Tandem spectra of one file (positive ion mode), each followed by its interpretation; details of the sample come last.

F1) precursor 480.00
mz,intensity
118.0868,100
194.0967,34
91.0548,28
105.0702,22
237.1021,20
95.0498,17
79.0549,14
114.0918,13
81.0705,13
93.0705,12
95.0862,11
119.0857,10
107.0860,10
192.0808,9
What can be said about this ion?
Fragments with one fitting formula: 119.0857 C9H11+, 118.0868 C5H12NO2+, 114.0918 C6H12NO+, 107.0860 C8H11+, 105.0702 C8H9+. Elutes at 424 s.

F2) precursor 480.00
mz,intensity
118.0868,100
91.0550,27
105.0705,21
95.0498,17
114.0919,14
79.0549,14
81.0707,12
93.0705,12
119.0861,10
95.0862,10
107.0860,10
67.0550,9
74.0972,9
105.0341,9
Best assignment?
Fragments with one fitting formula: 119.0861 C9H11+, 118.0868 C5H12NO2+, 114.0919 C6H12NO+, 107.0860 C8H11+. Elutes at 414 s.

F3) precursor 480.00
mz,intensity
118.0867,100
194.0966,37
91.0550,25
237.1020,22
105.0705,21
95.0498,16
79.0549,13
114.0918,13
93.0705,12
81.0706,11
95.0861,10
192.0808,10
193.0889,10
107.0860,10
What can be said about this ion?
Fragments with one fitting formula: 118.0867 C5H12NO2+, 114.0918 C6H12NO+, 107.0860 C8H11+. Elutes at 422 s.

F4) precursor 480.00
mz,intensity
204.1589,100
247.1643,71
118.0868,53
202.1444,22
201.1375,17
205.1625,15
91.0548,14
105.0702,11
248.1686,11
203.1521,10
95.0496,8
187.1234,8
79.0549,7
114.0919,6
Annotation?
Fragments with one fitting formula: 118.0868 C5H12NO2+, 114.0919 C6H12NO+, 105.0702 C8H9+, 95.0496 C6H7O+. Elutes at 416 s.

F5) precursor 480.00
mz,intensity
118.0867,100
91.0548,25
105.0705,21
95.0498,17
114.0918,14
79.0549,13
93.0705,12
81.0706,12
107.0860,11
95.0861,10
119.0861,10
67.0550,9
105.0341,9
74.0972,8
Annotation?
Fragments with one fitting formula: 119.0861 C9H11+, 118.0867 C5H12NO2+, 114.0918 C6H12NO+, 107.0860 C8H11+, 91.0548 C7H7+. Elutes at 420 s.

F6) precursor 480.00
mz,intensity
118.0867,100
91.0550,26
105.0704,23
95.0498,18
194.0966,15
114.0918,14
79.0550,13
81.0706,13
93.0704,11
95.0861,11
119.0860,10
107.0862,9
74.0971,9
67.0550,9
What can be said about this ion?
Fragments with one fitting formula: 119.0860 C9H11+, 118.0867 C5H12NO2+, 114.0918 C6H12NO+. Elutes at 421 s.

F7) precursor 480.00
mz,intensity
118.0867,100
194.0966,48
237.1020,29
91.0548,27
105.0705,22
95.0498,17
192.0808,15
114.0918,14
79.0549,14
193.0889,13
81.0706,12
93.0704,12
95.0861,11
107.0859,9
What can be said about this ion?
Fragments with one fitting formula: 118.0867 C5H12NO2+, 114.0918 C6H12NO+, 107.0859 C8H11+, 91.0548 C7H7+. Elutes at 423 s.

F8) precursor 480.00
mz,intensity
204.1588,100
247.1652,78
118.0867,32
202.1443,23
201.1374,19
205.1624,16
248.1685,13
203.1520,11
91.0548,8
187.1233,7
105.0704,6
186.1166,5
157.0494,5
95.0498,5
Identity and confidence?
Fragments with one fitting formula: 157.0494 C7H9O4+, 118.0867 C5H12NO2+, 91.0548 C7H7+. Elutes at 417 s.

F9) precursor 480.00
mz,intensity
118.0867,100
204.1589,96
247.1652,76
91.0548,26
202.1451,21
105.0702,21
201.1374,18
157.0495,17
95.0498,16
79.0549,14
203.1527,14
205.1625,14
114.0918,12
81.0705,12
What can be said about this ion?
Fragments with one fitting formula: 157.0495 C7H9O4+, 118.0867 C5H12NO2+, 114.0918 C6H12NO+, 105.0702 C8H9+, 91.0548 C7H7+. Elutes at 419 s.

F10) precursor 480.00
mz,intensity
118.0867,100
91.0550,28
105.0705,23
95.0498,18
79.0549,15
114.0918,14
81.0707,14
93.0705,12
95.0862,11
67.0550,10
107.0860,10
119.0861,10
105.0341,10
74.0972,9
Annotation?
Fragments with one fitting formula: 119.0861 C9H11+, 118.0867 C5H12NO2+, 114.0918 C6H12NO+, 107.0860 C8H11+. Elutes at 411 s.

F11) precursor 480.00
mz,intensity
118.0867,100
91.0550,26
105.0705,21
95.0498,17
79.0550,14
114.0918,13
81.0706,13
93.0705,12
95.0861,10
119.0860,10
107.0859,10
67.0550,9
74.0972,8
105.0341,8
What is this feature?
Fragments with one fitting formula: 119.0860 C9H11+, 118.0867 C5H12NO2+, 114.0918 C6H12NO+, 107.0859 C8H11+. Elutes at 421 s.

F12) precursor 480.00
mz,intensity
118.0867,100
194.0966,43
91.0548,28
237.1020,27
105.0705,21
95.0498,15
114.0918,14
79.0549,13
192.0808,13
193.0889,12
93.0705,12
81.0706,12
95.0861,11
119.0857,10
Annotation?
Fragments with one fitting formula: 119.0857 C9H11+, 118.0867 C5H12NO2+, 114.0918 C6H12NO+, 91.0548 C7H7+. Elutes at 424 s.

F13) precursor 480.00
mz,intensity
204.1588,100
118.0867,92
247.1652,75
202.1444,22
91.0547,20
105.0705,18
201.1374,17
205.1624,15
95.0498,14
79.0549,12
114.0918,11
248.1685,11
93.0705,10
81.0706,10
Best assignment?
Fragments with one fitting formula: 118.0867 C5H12NO2+, 114.0918 C6H12NO+, 91.0547 C7H7+. Elutes at 416 s.

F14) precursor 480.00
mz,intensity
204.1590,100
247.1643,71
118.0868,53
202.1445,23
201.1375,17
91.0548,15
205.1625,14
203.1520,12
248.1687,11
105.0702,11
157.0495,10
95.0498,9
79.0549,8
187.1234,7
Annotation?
Fragments with one fitting formula: 157.0495 C7H9O4+, 118.0868 C5H12NO2+, 105.0702 C8H9+. Elutes at 418 s.

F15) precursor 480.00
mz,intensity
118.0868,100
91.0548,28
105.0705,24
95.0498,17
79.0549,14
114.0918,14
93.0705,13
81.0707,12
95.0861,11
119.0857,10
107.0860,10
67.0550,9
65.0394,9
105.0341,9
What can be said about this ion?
Fragments with one fitting formula: 119.0857 C9H11+, 118.0868 C5H12NO2+, 114.0918 C6H12NO+, 107.0860 C8H11+. Elutes at 426 s.

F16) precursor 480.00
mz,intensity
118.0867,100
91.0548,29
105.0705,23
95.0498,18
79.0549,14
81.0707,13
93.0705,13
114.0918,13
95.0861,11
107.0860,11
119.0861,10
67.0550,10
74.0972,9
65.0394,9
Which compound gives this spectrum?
Fragments with one fitting formula: 119.0861 C9H11+, 118.0867 C5H12NO2+, 114.0918 C6H12NO+, 107.0860 C8H11+. Elutes at 412 s.

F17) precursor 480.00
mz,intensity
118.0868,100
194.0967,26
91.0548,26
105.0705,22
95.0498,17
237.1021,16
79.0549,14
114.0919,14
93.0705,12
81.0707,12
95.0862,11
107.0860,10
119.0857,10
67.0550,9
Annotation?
Fragments with one fitting formula: 119.0857 C9H11+, 118.0868 C5H12NO2+, 114.0919 C6H12NO+, 107.0860 C8H11+. Elutes at 422 s.

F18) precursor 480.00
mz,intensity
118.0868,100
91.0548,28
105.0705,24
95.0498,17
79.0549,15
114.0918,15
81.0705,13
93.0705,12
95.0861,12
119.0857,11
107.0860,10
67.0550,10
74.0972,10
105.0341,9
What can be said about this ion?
Fragments with one fitting formula: 119.0857 C9H11+, 118.0868 C5H12NO2+, 114.0918 C6H12NO+, 107.0860 C8H11+, 91.0548 C7H7+. Elutes at 411 s.

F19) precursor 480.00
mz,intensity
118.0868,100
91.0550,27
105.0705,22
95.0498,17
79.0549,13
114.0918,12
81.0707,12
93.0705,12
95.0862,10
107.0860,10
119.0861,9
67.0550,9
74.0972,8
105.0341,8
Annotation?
Fragments with one fitting formula: 119.0861 C9H11+, 118.0868 C5H12NO2+, 114.0918 C6H12NO+, 107.0860 C8H11+. Elutes at 413 s.

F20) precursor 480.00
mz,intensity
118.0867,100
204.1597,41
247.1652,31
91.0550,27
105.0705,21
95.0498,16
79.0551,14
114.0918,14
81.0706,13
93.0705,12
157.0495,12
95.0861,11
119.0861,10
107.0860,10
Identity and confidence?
Fragments with one fitting formula: 157.0495 C7H9O4+, 119.0861 C9H11+, 118.0867 C5H12NO2+, 114.0918 C6H12NO+, 107.0860 C8H11+. Elutes at 419 s.

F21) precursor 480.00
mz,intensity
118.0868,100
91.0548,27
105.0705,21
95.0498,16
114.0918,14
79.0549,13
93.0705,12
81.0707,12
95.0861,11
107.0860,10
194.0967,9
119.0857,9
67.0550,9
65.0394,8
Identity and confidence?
Fragments with one fitting formula: 119.0857 C9H11+, 118.0868 C5H12NO2+, 114.0918 C6H12NO+, 107.0860 C8H11+. Elutes at 425 s.

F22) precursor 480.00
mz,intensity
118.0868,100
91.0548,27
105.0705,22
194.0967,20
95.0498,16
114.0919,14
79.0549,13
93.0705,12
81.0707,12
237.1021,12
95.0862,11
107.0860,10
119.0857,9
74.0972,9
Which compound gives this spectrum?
Fragments with one fitting formula: 119.0857 C9H11+, 118.0868 C5H12NO2+, 114.0919 C6H12NO+, 107.0860 C8H11+. Elutes at 425 s.

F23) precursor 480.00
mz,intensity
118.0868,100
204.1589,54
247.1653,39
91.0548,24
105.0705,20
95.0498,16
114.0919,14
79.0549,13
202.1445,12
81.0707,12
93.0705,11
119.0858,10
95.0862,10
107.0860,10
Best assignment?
Fragments with one fitting formula: 119.0858 C9H11+, 118.0868 C5H12NO2+, 114.0919 C6H12NO+, 107.0860 C8H11+. Elutes at 415 s.

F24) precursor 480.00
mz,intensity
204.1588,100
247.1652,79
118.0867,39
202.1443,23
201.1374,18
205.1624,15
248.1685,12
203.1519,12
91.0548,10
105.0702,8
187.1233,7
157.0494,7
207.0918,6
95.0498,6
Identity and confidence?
Fragments with one fitting formula: 157.0494 C7H9O4+, 118.0867 C5H12NO2+, 105.0702 C8H9+. Elutes at 418 s.

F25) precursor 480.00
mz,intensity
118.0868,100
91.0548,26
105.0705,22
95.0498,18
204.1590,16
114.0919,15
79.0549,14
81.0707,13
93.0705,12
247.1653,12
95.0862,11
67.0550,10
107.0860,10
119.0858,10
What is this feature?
Fragments with one fitting formula: 119.0858 C9H11+, 118.0868 C5H12NO2+, 114.0919 C6H12NO+, 107.0860 C8H11+. Elutes at 420 s.

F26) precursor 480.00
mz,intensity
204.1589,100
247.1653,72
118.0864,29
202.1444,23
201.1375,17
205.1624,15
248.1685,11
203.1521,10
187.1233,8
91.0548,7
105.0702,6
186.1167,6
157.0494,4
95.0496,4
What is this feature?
Fragments with one fitting formula: 118.0864 C5H12NO2+, 105.0702 C8H9+. Elutes at 417 s.

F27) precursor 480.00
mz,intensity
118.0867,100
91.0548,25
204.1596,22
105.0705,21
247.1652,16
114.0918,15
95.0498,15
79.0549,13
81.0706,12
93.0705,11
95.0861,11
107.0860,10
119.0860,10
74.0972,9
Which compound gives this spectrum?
Fragments with one fitting formula: 119.0860 C9H11+, 118.0867 C5H12NO2+, 114.0918 C6H12NO+, 107.0860 C8H11+, 91.0548 C7H7+. Elutes at 415 s.

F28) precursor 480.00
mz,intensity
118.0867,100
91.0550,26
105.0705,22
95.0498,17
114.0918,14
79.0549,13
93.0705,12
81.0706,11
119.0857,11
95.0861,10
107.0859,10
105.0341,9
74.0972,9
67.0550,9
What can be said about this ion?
Fragments with one fitting formula: 119.0857 C9H11+, 118.0867 C5H12NO2+, 114.0918 C6H12NO+, 107.0859 C8H11+. Elutes at 412 s.

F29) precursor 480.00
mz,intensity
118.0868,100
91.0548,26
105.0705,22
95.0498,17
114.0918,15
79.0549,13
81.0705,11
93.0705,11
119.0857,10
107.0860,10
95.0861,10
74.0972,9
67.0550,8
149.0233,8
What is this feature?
Fragments with one fitting formula: 119.0857 C9H11+, 118.0868 C5H12NO2+, 114.0918 C6H12NO+, 107.0860 C8H11+. Elutes at 414 s.

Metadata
Species named by the depositors: Water
Study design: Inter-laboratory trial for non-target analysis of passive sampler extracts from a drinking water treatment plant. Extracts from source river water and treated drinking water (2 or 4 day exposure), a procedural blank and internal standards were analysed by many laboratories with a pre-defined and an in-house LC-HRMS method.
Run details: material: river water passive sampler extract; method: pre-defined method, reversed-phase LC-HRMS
